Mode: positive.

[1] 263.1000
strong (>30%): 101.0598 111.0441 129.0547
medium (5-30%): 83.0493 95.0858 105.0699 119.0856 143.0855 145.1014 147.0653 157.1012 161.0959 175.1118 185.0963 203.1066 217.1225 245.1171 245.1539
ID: Small ions: 147.0653 C6H11O4+, 129.0547 C6H9O3+, 111.0441 C6H7O2+, 105.0699 C8H9+, 101.0598 C5H9O2+, 95.0858 C7H11+, 83.0493 C5H7O+. It comes off at 7.4 min.

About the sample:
Source given for the study: environmental samples
MS platform: Q Exactive
Extract: solid-phase extraction (PPL)
Setting: coral reef, Moorea
Material: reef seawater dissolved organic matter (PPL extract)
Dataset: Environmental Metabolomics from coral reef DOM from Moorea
